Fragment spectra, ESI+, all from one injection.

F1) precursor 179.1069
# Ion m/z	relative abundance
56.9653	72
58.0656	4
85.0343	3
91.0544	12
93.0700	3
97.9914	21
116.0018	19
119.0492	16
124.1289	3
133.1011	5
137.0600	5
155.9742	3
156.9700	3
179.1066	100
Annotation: Ion formula C11H15O2+; adduct and structure open. A better scan would help confirm this. It comes off at 176 s.

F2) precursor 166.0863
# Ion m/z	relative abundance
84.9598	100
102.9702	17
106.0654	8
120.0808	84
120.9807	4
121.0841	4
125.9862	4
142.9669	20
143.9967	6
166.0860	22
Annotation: Ion formula C9H12NO2+; adduct and structure open. Much of the strong signal is not assigned to this ion. It comes off at 181 s.

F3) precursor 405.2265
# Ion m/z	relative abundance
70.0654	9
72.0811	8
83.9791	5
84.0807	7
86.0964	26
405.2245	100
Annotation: Small ions: 86.0964 C5H12N+, 84.0807 C5H10N+, 72.0811 C4H10N+, 70.0654 C4H8N+. Possible markers: 86.0964 (leucine or isoleucine immonium), 84.0807 (lysine or pipecolate immonium), 70.0654 (proline immonium). It comes off at 166 s.

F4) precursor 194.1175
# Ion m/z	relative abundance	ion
58.0656	22	C3H8N+ (loss of C8H8O2)
71.9522	17
107.0491	3	C7H7O+ (loss of C4H9NO)
111.9687	5
112.9783	8
130.9891	8
135.0441	59	C8H7O2+ (loss of C3H9N)
194.1176	100	C11H16NO2+ (precursor)
Annotation: C11H16NO2+; most likely C11H16NO2 as [M]+. No structure assigned. It comes off at 199 s.
Structure candidates for C11H16NO2 [M]+, most likely first: 0.48 (4-carboxyphenyl)methyl-trimethylazanium, C[N+](C)(C)Cc1ccc(C(=O)O)cc1; 0.03 (3-carboxyphenyl)methyl-trimethylazanium, C[N+](C)(C)Cc1cccc(C(=O)O)c1; 0.49 other

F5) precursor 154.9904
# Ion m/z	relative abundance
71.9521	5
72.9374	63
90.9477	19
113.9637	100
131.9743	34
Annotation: Reads as inorganic or metal-containing ion. It comes off at 183 s.

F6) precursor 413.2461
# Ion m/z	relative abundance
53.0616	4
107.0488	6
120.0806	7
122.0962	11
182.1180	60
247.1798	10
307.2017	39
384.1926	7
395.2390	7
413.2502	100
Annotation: Ranked ion formulas (unconfirmed): C21H37N2O4S+ (score 0.71, explains 78%). Top candidate: [M+H]+ of C21H36N2O4S. If C21H37N2O4S+: fragments: 307.2017 C17H27N2O3+, 247.1798 C15H23N2O+, 182.1180 C10H16NO2+, 122.0962 C8H12N+, 120.0806 C8H10N+, 107.0488 C7H7O+. It comes off at 204 s.

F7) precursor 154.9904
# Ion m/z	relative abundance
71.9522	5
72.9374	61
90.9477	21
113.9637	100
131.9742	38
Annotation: Reads as inorganic or metal-containing ion. It comes off at 172 s.

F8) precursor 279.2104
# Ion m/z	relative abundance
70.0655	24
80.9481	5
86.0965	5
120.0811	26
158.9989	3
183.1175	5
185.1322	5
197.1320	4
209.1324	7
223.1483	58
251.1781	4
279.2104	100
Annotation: Losses from the precursor: C4H8 to 223.1483. Small ions: 86.0965 C5H12N+, 70.0655 C4H8N+. Possible markers: 70.0655 (proline immonium). It comes off at 199 s.

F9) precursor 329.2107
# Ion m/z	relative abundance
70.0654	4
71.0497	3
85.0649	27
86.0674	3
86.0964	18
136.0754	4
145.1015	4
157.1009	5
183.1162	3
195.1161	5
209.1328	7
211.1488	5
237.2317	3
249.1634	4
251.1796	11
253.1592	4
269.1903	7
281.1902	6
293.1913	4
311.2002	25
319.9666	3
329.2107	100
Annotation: Losses from the precursor: H2O to 311.2002, C2H4O2 to 269.1903. Small ions: 157.1009 C12H13+, 145.1015 C11H13+, 136.0754 C8H10NO+, 86.0964 C5H12N+, 85.0649 C5H9O+, 71.0497 C4H7O+, 70.0654 C4H8N+. Possible markers: 136.0754 (tyrosine immonium), 86.0964 (leucine or isoleucine immonium). It comes off at 167 s.

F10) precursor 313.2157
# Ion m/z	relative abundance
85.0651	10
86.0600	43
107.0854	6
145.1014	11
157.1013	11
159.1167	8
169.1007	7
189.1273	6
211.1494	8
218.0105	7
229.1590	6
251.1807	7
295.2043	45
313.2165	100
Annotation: Ion formula C21H29O2+; adduct and structure open. It comes off at 201 s.

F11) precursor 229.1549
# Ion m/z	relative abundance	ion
70.0654	100	C4H8N+ (loss of C7H13NO3)
86.0966	11	C5H12N+ (loss of C6H9NO3)
229.1551	18	C11H21N2O3+ (precursor)
Annotation: Best ion formula, uncertain: C11H21N2O3+. Class: Carboxylic acids and derivatives. It comes off at 183 s.
Structure candidates for C11H20N2O3 [M+H]+, most likely first: 0.35 Pro-ile, CCC(C)C(NC(=O)C1CCCN1)C(=O)O; 0.65 other

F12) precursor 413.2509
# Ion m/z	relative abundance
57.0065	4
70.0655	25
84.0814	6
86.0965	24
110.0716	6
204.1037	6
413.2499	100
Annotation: Small ions: 110.0716 C5H8N3+, 86.0965 C5H12N+, 70.0655 C4H8N+. Possible markers: 110.0716 (histidine immonium), 86.0965 (leucine or isoleucine immonium), 70.0655 (proline immonium). It comes off at 181 s.

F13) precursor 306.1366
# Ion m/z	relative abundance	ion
54.0818	6
108.0809	8	C7H10N+ (loss of C6H14O5S)
166.0868	31	C9H12NO2+ (loss of C4H12O3S)
169.7904	8
171.7981	8
180.1022	100	C10H14NO2+ (loss of C3H10O3S)
181.1053	10
306.1378	13	C13H24NO5S+ (precursor)
Annotation: C13H24NO5S+; most likely C13H23NO5S as [M+H]+. No structure assigned. Class: Carboxylic acids and derivatives. A better scan would help confirm this. It comes off at 200 s.

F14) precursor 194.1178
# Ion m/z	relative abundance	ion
58.0656	22	C3H8N+ (loss of C8H8O2)
71.9521	14
111.9684	6
112.9788	3
135.0441	64	C8H7O2+ (loss of C3H9N)
136.0475	3
194.1176	100	C11H16NO2+ (precursor)
Annotation: C11H16NO2+; most likely C11H16NO2 as [M]+. No structure assigned. It comes off at 177 s.
Structure candidates for C11H16NO2 [M]+, most likely first: 0.48 (4-carboxyphenyl)methyl-trimethylazanium, C[N+](C)(C)Cc1ccc(C(=O)O)cc1; 0.03 (3-carboxyphenyl)methyl-trimethylazanium, C[N+](C)(C)Cc1cccc(C(=O)O)c1; 0.49 other

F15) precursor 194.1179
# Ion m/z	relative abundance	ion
58.0656	18	C3H8N+ (loss of C8H8O2)
71.9521	12
111.9682	6
112.9784	5
129.9791	5
130.9889	8
135.0440	63	C8H7O2+ (loss of C3H9N)
153.0548	8
194.1175	100	C11H16NO2+ (precursor)
Annotation: C11H16NO2+; most likely C11H16NO2 as [M]+. No structure assigned. It comes off at 188 s.
Structure candidates for C11H16NO2 [M]+, most likely first: 0.48 (4-carboxyphenyl)methyl-trimethylazanium, C[N+](C)(C)Cc1ccc(C(=O)O)cc1; 0.03 (3-carboxyphenyl)methyl-trimethylazanium, C[N+](C)(C)Cc1cccc(C(=O)O)c1; 0.49 other

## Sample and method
Species: Rattus
MS platform: Q Exactive
Preparation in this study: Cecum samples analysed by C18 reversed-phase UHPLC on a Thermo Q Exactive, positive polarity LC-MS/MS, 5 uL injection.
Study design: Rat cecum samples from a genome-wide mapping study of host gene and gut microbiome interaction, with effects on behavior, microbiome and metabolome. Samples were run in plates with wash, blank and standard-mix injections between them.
Material: cecum
Method: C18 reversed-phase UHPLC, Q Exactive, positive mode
Data set: SEED - Rat Cecum
Accession: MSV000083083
